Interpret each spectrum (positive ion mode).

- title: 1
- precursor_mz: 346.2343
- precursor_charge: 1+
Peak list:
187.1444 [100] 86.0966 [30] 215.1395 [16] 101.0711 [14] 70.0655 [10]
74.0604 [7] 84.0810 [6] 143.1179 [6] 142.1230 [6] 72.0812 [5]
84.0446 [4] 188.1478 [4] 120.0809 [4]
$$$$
Tentatively Thr-Leu-Ile, CCC(C)C(NC(=O)C(CC(C)C)NC(=O)C(N)C(C)O)C(=O)O or a related isomer (C16H31N3O5, [M+H]+). Likely class: Polypeptides. RT 2.6 min.
Possible structures for C16H31N3O5 [M+H]+ (probability): Thr-Ile-Ile, CCC(C)C(NC(=O)C(NC(=O)C(N)C(C)O)C(C)CC)C(=O)O 0.13; Thr-Ile-Leu, CCC(C)C(NC(=O)C(N)C(C)O)C(=O)NC(CC(C)C)C(=O)O 0.07; Thr-Leu-Ile, CCC(C)C(NC(=O)C(CC(C)C)NC(=O)C(N)C(C)O)C(=O)O 0.05; none of these 0.75
Peak formulas, by exact mass: 215.1395: C10H19N2O3+; 187.1444: C9H19N2O2+; 143.1179: C7H15N2O+; 142.1230: C8H16NO+; 120.0809: C8H10N+; 101.0711: C4H9N2O+; 86.0966: C5H12N+; 84.0810: C5H10N+; 84.0446: C4H6NO+; 74.0604: C3H8NO+; 72.0812: C4H10N+; 70.0655: C4H8N+

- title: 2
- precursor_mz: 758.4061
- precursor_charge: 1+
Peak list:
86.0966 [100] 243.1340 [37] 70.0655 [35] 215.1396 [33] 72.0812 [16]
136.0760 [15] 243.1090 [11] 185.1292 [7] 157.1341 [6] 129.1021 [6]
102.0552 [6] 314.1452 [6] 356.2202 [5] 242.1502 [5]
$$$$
Best ion formula, uncertain: C32H56N9O12+. RT 2.6 min.
Peak formulas, by exact mass: 356.2202: C18H26N7O+; 243.1340: C11H19N2O4+; 243.1090: C9H15N4O4+; 242.1502: C11H20N3O3+; 215.1396: C10H19N2O3+; 185.1292: C9H17N2O2+; 157.1341: C8H17N2O+; 136.0760: C8H10NO+; 129.1021: C6H13N2O+; 102.0552: C4H8NO2+; 86.0966: C5H12N+; 72.0812: C4H10N+; 70.0655: C4H8N+

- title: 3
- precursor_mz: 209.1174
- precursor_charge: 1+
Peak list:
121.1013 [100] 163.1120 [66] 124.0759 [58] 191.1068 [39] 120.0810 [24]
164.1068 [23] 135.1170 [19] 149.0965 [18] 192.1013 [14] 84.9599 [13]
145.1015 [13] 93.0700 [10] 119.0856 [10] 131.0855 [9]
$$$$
Neutral losses: H2O to 191.1068, CH2O2 to 163.1120, C2H4O2 to 149.0965, C2H2O3 to 135.1170. Low-mass fragments fit 163.1120 C11H15O+, 149.0965 C10H13O+, 145.1015 C11H13+, 135.1170 C10H15+, 131.0855 C10H11+, 121.1013 C9H13+, 119.0856 C9H11+, 93.0700 C7H9+. RT 2.7 min.

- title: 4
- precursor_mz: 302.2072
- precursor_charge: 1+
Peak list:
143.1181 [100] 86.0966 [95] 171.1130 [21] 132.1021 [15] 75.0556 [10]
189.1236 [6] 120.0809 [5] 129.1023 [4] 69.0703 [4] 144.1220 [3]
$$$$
Tentatively Gly-Leu-Ile, CCC(C)C(NC(=O)C(CC(C)C)NC(=O)CN)C(=O)O or a related isomer (C14H27N3O4, [M+H]+). RT 2.7 min.
Possible structures for C14H27N3O4 [M+H]+ (probability): Gly-Ile-Ile, CCC(C)C(NC(=O)C(NC(=O)CN)C(C)CC)C(=O)O 0.17; Gly-Leu-Ile, CCC(C)C(NC(=O)C(CC(C)C)NC(=O)CN)C(=O)O 0.05; Gly-Ile-Leu, CCC(C)C(NC(=O)CN)C(=O)NC(CC(C)C)C(=O)O 0.04; none of these 0.74
Peak formulas, by exact mass: 189.1236: C8H17N2O3+; 171.1130: C8H15N2O2+; 143.1181: C7H15N2O+; 132.1021: C6H14NO2+; 129.1023: C6H13N2O+; 120.0809: C8H10N+; 86.0966: C5H12N+; 75.0556: C2H7N2O+

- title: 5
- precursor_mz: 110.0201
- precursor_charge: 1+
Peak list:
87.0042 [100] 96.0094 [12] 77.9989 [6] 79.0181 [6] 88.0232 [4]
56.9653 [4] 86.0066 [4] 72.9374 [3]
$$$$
Reads as magnesium adduct ion (MgC2H4N3O+). A better scan would help confirm this. RT 2.7 min.

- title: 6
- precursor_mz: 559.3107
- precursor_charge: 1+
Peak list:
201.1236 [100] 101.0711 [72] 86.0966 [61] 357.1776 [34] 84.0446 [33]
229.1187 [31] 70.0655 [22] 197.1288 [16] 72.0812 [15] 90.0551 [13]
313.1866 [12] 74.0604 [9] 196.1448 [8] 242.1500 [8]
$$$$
Ion C24H43N6O9+, likely [M+H]+ of C24H42N6O9; structure open. RT 2.7 min.
Possible structures for C24H42N6O9 [M+H]+ (probability): CC(C)CC(NC(=O)C(N)CC(=O)O)C(=O)NC(CCC(N)=O)C(=O)NC(CC(C)C)C(=O)NC(C)C(=O)O (in silico) 0.10; none of these 0.90
Peak formulas, by exact mass: 357.1776: C15H25N4O6+; 242.1500: C11H20N3O3+; 229.1187: C10H17N2O4+; 201.1236: C9H17N2O3+; 197.1288: C10H17N2O2+; 196.1448: C10H18N3O+; 101.0711: C4H9N2O+; 90.0551: C3H8NO2+; 86.0966: C5H12N+; 84.0446: C4H6NO+; 74.0604: C3H8NO+; 72.0812: C4H10N+; 70.0655: C4H8N+

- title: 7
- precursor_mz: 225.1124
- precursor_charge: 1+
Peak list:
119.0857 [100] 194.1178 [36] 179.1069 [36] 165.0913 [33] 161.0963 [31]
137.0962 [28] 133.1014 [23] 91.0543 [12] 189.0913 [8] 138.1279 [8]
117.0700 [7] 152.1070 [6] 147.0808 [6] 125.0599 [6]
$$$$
Ion C12H17O4+, likely [M+H]+ of C12H16O4; structure open. RT 2.7 min.
Peak formulas, by exact mass: 189.0913: C12H13O2+ loss of 2 H2O; 179.1069: C11H15O2+ loss of CH2O2; 165.0913: C10H13O2+ loss of C2H4O2; 161.0963: C11H13O+ loss of CH2O2 + H2O; 147.0808: C10H11O+ loss of C2H6O3; 137.0962: C9H13O+ loss of C3H4O3; 133.1014: C10H13+ loss of C2H4O4; 125.0599: C7H9O2+; 119.0857: C9H11+; 117.0700: C9H9+; 91.0543: C7H7+

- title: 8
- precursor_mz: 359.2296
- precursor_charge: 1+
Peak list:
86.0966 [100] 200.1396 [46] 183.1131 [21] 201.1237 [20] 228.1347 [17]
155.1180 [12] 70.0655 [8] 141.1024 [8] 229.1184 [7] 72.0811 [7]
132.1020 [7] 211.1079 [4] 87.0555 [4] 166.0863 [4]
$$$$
Tentatively Asn-Leu-Ile, CCC(C)C(NC(=O)C(CC(C)C)NC(=O)C(N)CC(N)=O)C(=O)O or a related isomer (C16H30N4O5, [M+H]+). RT 2.7 min.
Peak formulas, by exact mass: 229.1184: C10H17N2O4+; 228.1347: C10H18N3O3+; 211.1079: C10H15N2O3+; 201.1237: C9H17N2O3+; 200.1396: C9H18N3O2+; 183.1131: C9H15N2O2+; 155.1180: C8H15N2O+; 141.1024: C7H13N2O+; 132.1020: C6H14NO2+; 86.0966: C5H12N+; 72.0811: C4H10N+; 70.0655: C4H8N+

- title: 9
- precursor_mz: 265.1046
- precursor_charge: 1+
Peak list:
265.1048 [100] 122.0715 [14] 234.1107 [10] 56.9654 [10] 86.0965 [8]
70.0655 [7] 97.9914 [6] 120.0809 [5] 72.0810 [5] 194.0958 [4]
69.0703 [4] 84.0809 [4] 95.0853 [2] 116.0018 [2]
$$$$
Low-mass fragments fit 122.0715 C6H8N3+, 120.0809 C8H10N+, 95.0853 C7H11+, 86.0965 C5H12N+, 84.0809 C5H10N+, 72.0810 C4H10N+, 70.0655 C4H8N+, 69.0703 C5H9+. Possible markers: 120.0809 (phenylalanine immonium), 86.0965 (leucine or isoleucine immonium), 84.0809 (lysine or pipecolate immonium). RT 2.7 min.

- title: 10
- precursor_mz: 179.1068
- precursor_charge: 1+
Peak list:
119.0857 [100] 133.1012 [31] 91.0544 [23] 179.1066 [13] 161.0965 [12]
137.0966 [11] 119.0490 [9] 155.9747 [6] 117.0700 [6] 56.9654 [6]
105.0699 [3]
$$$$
Ion C11H15O2+, likely [M+H]+ of C11H14O2; structure open. RT 2.7 min.
Peak formulas, by exact mass: 179.1066: precursor; 161.0965: C11H13O+ loss of H2O; 137.0966: C9H13O+ loss of C2H2O; 133.1012: C10H13+ loss of CH2O2; 119.0857: C9H11+ loss of C2H4O2; 119.0490: C8H7O+ loss of C3H8O; 117.0700: C9H9+ loss of C2H6O2; 91.0544: C7H7+ loss of C4H8O2

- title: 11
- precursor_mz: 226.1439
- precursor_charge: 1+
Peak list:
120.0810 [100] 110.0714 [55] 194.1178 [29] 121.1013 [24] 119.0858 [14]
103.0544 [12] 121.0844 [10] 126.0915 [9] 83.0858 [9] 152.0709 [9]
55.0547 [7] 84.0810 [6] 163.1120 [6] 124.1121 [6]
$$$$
Best ion formula, uncertain: C12H20NO3+. RT 2.7 min.
Peak formulas, by exact mass: 194.1178: C11H16NO2+ loss of CH4O; 163.1120: C11H15O+ loss of CH5NO2; 152.0709: C8H10NO2+ loss of C4H10O; 126.0915: C7H12NO+; 124.1121: C8H14N+; 121.1013: C9H13+; 120.0810: C8H10N+; 119.0858: C9H11+; 103.0544: C8H7+; 84.0810: C5H10N+; 83.0858: C6H11+; 55.0547: C4H7+

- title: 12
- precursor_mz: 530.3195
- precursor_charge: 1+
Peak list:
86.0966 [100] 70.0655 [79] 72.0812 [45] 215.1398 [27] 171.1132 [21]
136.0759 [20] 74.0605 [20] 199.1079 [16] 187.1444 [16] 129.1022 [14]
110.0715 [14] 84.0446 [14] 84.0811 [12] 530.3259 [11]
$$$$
Ion C24H44N5O8+, likely [M+H]+ of C24H43N5O8; structure open. Likely class: Carboxylic acids and derivatives. A better scan would help confirm this. RT 2.7 min.
Peak formulas, by exact mass: 215.1398: C10H19N2O3+; 199.1079: C9H15N2O3+; 187.1444: C9H19N2O2+; 171.1132: C8H15N2O2+; 136.0759: C8H10NO+; 129.1022: C6H13N2O+; 110.0715: C5H8N3+; 86.0966: C5H12N+; 84.0811: C5H10N+; 84.0446: C4H6NO+; 74.0605: C3H8NO+; 72.0812: C4H10N+; 70.0655: C4H8N+

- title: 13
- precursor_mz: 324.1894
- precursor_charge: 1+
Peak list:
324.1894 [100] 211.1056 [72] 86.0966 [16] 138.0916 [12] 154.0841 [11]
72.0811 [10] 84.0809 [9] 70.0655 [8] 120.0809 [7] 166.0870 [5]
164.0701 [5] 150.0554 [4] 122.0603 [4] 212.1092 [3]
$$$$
Ion C14H27N3NaO4+, likely [M+Na]+ of C14H27N3O4; structure open. RT 2.8 min.
Peak formulas, by exact mass: 324.1894: precursor; 211.1056: C8H16N2NaO3+; 166.0870: C9H12NO2+; 164.0701: C9H10NO2+; 154.0841: C6H13NNaO2+; 150.0554: C8H8NO2+; 138.0916: C8H12NO+; 122.0603: C7H8NO+; 120.0809: C8H10N+; 86.0966: C5H12N+; 84.0809: C5H10N+; 72.0811: C4H10N+; 70.0655: C4H8N+

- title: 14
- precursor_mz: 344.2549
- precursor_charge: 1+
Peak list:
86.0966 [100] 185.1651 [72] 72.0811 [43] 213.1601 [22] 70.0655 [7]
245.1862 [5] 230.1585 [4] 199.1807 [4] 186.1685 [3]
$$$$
Tentatively Val-Leu-Ile, CCC(C)C(NC(=O)C(CC(C)C)NC(=O)C(N)C(C)C)C(=O)O or a related isomer (C17H33N3O4, [M+H]+). Likely class: Polypeptides. RT 2.8 min.
Possible structures for C17H33N3O4 [M+H]+ (probability): Val-Ile-Ile, CCC(C)C(NC(=O)C(NC(=O)C(N)C(C)C)C(C)CC)C(=O)O 0.06; Val-Ile-Leu, CCC(C)C(NC(=O)C(N)C(C)C)C(=O)NC(CC(C)C)C(=O)O 0.04; Val-Leu-Ile, CCC(C)C(NC(=O)C(CC(C)C)NC(=O)C(N)C(C)C)C(=O)O 0.03; none of these 0.87
Peak formulas, by exact mass: 245.1862: C12H25N2O3+ loss of C5H9NO; 213.1601: C11H21N2O2+; 185.1651: C10H21N2O+; 86.0966: C5H12N+; 72.0811: C4H10N+; 70.0655: C4H8N+

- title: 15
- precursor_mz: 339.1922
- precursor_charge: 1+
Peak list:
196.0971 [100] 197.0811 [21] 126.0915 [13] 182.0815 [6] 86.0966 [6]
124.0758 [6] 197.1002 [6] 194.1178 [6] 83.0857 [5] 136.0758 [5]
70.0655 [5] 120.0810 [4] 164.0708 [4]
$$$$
Best ion formula, uncertain: C20H28NaO3+. Another ion of the same compound would help confirm this. Much of the strong signal is not assigned to this ion. RT 2.8 min.
